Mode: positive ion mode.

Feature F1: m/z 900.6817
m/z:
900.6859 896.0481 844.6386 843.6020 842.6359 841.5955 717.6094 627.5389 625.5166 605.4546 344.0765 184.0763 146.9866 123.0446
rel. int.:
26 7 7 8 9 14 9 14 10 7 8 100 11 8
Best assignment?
Likely the lipid PC O-46:8 (C54H94NO7P, [M+H]+). tR 526 s.

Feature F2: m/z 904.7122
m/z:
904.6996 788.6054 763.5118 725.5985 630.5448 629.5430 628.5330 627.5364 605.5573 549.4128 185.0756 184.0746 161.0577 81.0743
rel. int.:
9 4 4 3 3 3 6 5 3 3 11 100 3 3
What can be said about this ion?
Tentatively the lipid PC O-46:6 (C54H98NO7P, [M+H]+). A better scan would help confirm this. tR 561 s.

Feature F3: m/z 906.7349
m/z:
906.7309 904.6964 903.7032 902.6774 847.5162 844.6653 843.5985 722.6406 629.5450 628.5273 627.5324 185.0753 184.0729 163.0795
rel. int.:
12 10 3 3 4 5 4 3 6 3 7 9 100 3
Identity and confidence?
Likely formula C54H100NO7P ([M+H]+, ion C54H101NO7P+). Likely class: Glycerophospholipids. A better scan would help confirm this. tR 540 s.

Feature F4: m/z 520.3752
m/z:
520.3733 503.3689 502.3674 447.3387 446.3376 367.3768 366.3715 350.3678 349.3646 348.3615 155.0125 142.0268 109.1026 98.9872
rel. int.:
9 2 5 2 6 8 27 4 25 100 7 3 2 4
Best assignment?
Fragments: 366.3715 C24H48NO+, 348.3615 C24H46N+. Likely the lipid LPE O-22:2 (C27H54NO6P, [M+H]+). tR 507 s.

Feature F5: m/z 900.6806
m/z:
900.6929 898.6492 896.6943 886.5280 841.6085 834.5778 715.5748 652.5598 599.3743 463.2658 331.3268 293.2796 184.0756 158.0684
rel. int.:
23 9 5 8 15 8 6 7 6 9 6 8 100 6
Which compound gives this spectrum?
Mass differences fit C3H9N to 841.6085. Fragments: 841.6085 C51H86O7P+, 715.5748 C45H80O4P+, 184.0756 C12H10NO+. Likely formula C54H94NO7P ([M+H]+, ion C54H95NO7P+). Likely class: Glycerophospholipids. tR 591 s.

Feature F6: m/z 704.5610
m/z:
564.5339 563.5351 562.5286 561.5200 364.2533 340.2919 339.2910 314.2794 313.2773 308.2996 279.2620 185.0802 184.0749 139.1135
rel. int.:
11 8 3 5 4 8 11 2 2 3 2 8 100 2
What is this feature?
Fragments: 564.5339 C36H70NO3+, 563.5351 C37H71O3+, 561.5200 C37H69O3+, 184.0749 C12H10NO+. Tentative composition C39H79NO7P+. Likely class: Glycerophospholipids. tR 492 s.

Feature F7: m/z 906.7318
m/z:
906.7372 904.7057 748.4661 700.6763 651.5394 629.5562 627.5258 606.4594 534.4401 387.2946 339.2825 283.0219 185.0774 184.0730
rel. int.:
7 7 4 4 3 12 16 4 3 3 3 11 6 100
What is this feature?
Likely formula C54H100NO7P ([M+H]+, ion C54H101NO7P+). Likely class: Glycerophospholipids. A better scan would help confirm this. tR 527 s.

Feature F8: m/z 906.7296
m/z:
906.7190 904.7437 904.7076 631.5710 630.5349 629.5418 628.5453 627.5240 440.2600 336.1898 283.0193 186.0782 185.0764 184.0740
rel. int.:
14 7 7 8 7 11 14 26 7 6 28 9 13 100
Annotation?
Likely the lipid PC O-46:5 (C54H100NO7P, [M+H]+). tR 532 s.

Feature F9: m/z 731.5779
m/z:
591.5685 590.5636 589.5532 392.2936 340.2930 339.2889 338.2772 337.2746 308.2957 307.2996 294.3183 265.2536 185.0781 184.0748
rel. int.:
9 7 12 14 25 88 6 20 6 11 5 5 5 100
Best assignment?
Tentative composition C41H81NO7P+. Likely class: Glycerophospholipids. What was isolated is the M+1 isotope of that ion. tR 549 s.

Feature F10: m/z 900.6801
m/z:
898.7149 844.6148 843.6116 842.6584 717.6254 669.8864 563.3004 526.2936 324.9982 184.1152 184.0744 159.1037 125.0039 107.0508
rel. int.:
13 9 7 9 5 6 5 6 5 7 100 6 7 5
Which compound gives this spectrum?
Likely the lipid PC O-46:8 (C54H94NO7P, [M+H]+). tR 558 s.

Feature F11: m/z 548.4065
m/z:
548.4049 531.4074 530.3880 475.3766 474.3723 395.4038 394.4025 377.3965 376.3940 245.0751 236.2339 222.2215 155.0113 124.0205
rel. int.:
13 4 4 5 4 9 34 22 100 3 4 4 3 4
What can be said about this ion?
Likely the lipid LPE O-24:2 (C29H58NO6P, [M+H]+). tR 559 s.

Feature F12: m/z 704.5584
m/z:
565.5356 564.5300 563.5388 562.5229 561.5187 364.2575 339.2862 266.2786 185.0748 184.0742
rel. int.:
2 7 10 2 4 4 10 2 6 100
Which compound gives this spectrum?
Mass differences fit C2H8NO4P to 563.5388. Tentative composition C39H79NO7P+. Likely class: Glycerophospholipids. tR 503 s.

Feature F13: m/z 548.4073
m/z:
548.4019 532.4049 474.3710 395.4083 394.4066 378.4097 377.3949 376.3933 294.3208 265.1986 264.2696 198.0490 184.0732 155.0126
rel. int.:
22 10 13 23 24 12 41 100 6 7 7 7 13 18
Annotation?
Likely the lipid LPE O-24:2 (C29H58NO6P, [M+H]+). A better scan would help confirm this. tR 569 s.

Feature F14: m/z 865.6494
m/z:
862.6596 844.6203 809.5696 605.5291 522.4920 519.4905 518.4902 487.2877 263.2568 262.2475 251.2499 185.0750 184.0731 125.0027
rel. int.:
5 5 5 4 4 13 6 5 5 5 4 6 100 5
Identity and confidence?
Likely the lipid PC 42:5 (C50H90NO8P, [M+H]+). What was isolated is the M+1 isotope of that ion. tR 593 s.

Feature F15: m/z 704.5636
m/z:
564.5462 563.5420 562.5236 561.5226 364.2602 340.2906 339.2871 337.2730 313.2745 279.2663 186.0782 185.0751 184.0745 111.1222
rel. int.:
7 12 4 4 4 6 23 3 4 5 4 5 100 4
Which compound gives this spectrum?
Mass differences fit C2H8NO4P to 563.5420. Tentative composition C39H79NO7P+. Likely class: Glycerophospholipids. tR 496 s.

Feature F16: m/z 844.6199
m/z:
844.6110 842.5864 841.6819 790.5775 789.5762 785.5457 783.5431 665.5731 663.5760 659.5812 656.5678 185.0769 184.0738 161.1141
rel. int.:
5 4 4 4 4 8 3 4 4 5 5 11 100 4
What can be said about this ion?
Tentative composition C50H87NO7P+. A better scan would help confirm this. tR 560 s.

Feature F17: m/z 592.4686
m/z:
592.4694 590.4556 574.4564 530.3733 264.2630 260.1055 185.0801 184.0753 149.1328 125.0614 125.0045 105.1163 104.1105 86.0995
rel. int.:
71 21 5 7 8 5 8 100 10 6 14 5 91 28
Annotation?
Fragments: 574.4564 C32H65NO5P+, 149.1328 C11H17+. Ion formula C32H67NO6P+; adduct and structure open. tR 565 s.

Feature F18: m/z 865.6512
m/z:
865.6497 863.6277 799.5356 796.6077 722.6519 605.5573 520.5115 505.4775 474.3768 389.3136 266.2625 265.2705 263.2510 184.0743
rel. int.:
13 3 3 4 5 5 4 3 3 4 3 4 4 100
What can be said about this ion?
Tentatively the lipid PC 42:5 (C50H90NO8P, [M+H]+). What was isolated is the M+1 isotope of that ion. tR 596 s.

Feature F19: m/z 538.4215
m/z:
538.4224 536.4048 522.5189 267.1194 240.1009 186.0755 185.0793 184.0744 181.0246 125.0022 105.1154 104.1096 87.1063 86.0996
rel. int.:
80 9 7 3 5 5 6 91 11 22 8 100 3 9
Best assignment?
Ion formula C28H61NO6P+; adduct and structure open. tR 503 s.

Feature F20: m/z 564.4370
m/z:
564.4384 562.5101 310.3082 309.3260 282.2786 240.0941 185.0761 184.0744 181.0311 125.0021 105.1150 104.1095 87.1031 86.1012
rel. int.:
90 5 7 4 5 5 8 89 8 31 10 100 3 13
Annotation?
Tentative composition C30H63NO6P+. A better scan would help confirm this. tR 506 s.

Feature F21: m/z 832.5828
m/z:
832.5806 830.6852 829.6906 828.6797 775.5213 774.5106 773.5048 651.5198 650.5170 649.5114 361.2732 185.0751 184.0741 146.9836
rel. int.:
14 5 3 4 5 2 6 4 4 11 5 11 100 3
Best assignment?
Fragment formulas: 775.5213 C45H76O8P+, 773.5048 C45H74O8P+, 361.2732 C23H37O3+. Likely the lipid PC 40:7 (C48H82NO8P, [M+H]+). tR 536 s.

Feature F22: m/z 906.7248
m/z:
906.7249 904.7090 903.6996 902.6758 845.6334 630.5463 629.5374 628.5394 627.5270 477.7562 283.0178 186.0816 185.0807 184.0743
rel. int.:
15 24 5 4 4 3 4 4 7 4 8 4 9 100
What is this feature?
Fragment formulas: 628.5394 C37H75NO4P+, 185.0807 C9H13O4+, 184.0743 C12H10NO+. Likely formula C54H100NO7P ([M+H]+, ion C54H101NO7P+). Likely class: Glycerophospholipids. tR 542 s.

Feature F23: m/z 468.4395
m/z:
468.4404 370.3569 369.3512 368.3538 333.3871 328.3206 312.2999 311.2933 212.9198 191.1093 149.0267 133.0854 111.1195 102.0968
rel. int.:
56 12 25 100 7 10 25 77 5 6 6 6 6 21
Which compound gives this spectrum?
Tentatively CCCCCCCCCCCCCCCCCC(=O)OCCN1C(C)(C)CC(O)CC1(C)C or a related isomer (C29H57NO3, [M+H]+). Likely class: Fatty Acyls. tR 536 s.
Chance of each structure for C29H57NO3 [M+H]+: CCCCCCCCCCCCCCCCCC(=O)OCCN1C(C)(C)CC(O)CC1(C)C (0.60); none of these (0.40)

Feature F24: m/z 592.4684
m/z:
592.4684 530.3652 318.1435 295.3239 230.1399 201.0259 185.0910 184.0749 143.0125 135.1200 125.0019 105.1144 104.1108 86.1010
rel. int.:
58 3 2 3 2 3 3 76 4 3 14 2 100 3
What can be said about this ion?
Ion formula C32H67NO6P+; adduct and structure open. A better scan would help confirm this. tR 567 s.

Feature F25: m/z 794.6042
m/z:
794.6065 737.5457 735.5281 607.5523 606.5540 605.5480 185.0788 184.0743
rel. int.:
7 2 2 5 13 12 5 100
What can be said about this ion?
Tentatively the lipid PC O-38:5 (C46H84NO7P, [M+H]+). A better scan would help confirm this. tR 500 s.

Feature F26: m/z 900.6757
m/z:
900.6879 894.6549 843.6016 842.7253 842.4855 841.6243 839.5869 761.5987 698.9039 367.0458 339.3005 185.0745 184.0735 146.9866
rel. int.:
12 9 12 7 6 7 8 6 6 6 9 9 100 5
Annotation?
Tentative composition C54H95NO7P+. A better scan would help confirm this. tR 596 s.

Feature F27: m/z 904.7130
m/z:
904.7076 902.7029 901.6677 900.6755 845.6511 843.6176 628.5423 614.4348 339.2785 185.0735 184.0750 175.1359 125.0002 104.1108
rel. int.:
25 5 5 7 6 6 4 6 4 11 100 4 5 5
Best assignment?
Likely formula C54H98NO7P ([M+H]+, ion C54H99NO7P+). Likely class: Glycerophospholipids. tR 584 s.

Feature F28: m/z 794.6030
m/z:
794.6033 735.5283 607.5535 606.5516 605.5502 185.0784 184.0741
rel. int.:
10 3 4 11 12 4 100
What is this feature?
Tentatively the lipid PC O-38:5 (C46H84NO7P, [M+H]+). A better scan would help confirm this. tR 532 s.

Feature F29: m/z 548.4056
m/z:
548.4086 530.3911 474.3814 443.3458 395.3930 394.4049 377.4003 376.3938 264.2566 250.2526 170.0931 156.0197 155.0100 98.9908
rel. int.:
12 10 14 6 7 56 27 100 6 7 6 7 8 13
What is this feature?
Likely the lipid LPE O-24:2 (C29H58NO6P, [M+H]+). tR 570 s.

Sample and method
Sample origin: Homo sapiens
Mass spectrometer: maXis
Material: sputum
Method: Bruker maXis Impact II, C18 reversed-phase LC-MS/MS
Extract: ethyl acetate and methanol
Clinical group: cystic fibrosis
Study: Longitudinal CF Sputum Samples
Tags: Cystic Fibrosis
Accession: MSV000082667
